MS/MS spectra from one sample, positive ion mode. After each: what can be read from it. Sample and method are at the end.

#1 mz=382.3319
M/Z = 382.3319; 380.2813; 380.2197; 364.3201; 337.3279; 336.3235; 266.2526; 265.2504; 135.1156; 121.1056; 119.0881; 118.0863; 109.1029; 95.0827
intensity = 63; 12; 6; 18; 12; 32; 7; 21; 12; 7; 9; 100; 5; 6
ann = C23H44NO3+ (precursor); -; -; C23H42NO2+ (loss of H2O); -; -; -; -; -; -; -; C5H12NO2+; -; -
Probably FA 18:1 amide of valine, C23H43NO3, as [M+H]+. This scan alone may not settle the call. Observed at 9.8 min.

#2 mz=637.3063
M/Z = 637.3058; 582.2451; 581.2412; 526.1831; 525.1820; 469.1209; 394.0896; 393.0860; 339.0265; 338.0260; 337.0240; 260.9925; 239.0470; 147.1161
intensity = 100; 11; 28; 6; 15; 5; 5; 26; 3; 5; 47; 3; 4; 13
ann = C33H51O8P2+ (precursor); -; C29H43O8P2+ (loss of C4H8); -; C25H35O8P2+; -; -; C15H23O8P2+; -; -; -; C5H11O8P2+; C11H12O4P+; C11H15+
Best ion formula, uncertain: C33H51O8P2+. Observed at 9.8 min.
Candidates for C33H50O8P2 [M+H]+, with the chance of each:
  CC(C)(C)c1ccc(OP2(=O)OCC3(CO2)COP(=O)(Oc2ccc(C(C)(C)C)cc2C(C)(C)C)OC3)c(C(C)(C)C)c1, p=0.47
  not listed, p=0.53

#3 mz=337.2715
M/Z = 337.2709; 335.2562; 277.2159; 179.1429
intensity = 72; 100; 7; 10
Best ion formula, uncertain: C19H38NaO3+. This scan alone may not settle the call. Observed at 9.8 min.

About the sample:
Organism: Homo sapiens
Acquired on: maXis
Study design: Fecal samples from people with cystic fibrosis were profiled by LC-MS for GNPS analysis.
Material: feces
Clinical group: cystic fibrosis
Dataset: CF Fecal study
MassIVE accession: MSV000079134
